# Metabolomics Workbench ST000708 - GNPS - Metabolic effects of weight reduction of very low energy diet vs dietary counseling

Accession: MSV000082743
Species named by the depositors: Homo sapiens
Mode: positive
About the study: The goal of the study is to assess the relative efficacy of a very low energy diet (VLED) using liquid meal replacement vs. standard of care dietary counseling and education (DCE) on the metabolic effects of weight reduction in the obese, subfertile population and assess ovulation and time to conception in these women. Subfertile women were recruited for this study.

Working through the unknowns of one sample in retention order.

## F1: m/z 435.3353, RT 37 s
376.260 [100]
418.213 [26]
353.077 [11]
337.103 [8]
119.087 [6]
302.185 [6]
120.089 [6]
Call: Neutral losses: C3H9N to 376.260. Low-mass fragments fit 119.087 C9H11+. Formula: undetermined. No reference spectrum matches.

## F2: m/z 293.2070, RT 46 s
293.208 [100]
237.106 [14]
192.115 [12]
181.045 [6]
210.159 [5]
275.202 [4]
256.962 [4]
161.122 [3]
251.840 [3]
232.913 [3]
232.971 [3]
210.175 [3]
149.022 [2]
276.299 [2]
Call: Tentative composition C16H30NaO3+. This ion alone may not settle the call.

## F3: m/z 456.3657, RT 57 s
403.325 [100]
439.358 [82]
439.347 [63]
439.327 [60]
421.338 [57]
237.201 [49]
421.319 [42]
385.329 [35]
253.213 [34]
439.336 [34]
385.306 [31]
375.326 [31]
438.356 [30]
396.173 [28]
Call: Neutral losses: H2O to 438.356. Formula: undetermined. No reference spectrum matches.

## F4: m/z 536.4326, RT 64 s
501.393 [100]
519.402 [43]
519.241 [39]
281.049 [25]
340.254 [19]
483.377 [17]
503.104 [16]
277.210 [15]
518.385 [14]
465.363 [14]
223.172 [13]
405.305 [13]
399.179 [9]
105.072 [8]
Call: Tentative composition C32H58NO5+. A better scan would help confirm this.

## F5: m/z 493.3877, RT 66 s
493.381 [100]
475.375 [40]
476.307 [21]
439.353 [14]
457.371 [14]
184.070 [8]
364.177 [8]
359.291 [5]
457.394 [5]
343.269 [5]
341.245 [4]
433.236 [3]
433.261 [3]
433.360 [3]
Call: Neutral losses: H2O to 475.375, 3 H2O to 439.353. Formula: undetermined. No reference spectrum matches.

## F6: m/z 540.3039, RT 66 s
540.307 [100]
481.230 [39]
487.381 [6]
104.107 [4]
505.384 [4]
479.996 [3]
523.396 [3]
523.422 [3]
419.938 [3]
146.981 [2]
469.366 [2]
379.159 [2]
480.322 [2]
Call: A weak lead: LPC 18:3, C26H48NO7P, [M+Na]+. This ion alone may not settle the call. Estimated probability 0.67.
Peaks:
540.307 C26H48NNaO7P+ (precursor)
481.230 C23H39NaO7P+ (loss of C3H9N)
146.981 C2H5NaO4P+
104.107 C5H14NO+

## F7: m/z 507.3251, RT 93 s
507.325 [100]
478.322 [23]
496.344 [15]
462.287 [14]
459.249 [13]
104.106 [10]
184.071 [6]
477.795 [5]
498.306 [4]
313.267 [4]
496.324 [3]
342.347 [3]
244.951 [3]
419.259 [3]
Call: Low-mass fragments fit 104.106 C5H14NO+. Formula: undetermined. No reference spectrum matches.

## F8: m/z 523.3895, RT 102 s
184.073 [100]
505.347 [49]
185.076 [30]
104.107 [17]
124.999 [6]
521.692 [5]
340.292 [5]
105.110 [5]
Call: A weak lead: LPC O-18:2, C26H52NO6P, [M+NH4]+. Estimated probability 0.53.
Peaks:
184.073 C5H15NO4P+
124.999 C2H6O4P+
104.107 C5H14NO+

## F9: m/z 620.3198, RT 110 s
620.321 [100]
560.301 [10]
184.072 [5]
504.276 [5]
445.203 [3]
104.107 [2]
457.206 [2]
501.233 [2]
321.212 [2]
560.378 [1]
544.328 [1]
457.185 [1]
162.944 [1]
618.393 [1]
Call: Neutral losses: C2H4O2 to 560.301. Low-mass fragments fit 104.107 C5H14NO+. Formula: undetermined. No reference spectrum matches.

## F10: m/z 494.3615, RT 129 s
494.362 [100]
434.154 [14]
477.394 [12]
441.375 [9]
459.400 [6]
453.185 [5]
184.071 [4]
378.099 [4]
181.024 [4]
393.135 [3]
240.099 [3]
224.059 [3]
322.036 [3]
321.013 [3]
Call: Tentative composition C25H53NO6P+.

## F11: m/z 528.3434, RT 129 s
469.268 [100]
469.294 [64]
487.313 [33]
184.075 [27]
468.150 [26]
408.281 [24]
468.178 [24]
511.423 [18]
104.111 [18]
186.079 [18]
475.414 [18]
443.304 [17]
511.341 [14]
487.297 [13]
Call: Neutral losses: C3H9N to 469.268. Ranked ion formulas (unconfirmed): C26H52NNaO6P+, score 0.09. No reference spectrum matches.

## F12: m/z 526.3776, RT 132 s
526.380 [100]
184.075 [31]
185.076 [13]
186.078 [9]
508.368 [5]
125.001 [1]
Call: The ion is C26H55NO7P+. Class: Glycerophospholipids. What was isolated is the M+2 isotope of that ion. Estimated probability 0.91.

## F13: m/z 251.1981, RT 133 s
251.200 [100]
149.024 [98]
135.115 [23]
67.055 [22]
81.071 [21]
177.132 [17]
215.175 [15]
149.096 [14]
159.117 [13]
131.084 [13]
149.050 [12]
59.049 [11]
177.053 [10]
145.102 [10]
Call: Low-mass fragments fit 59.049 C3H7O+. Formula: undetermined. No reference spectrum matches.

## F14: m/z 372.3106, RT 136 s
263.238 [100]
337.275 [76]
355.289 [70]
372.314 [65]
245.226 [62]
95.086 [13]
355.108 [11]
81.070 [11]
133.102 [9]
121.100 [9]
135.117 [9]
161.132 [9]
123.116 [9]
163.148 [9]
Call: Neutral losses: H2O + NH3 to 337.275. Low-mass fragments fit 163.148 C12H19+, 161.132 C12H17+, 135.117 C10H15+, 133.102 C10H13+, 123.116 C9H15+, 95.086 C7H11+, 81.070 C6H9+. Formula: undetermined. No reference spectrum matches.

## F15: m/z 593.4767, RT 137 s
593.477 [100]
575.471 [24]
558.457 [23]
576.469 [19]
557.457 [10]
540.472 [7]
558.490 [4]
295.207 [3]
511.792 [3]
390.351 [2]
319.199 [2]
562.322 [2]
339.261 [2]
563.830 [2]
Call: Tentative composition C36H65O6+. A better scan would help confirm this.
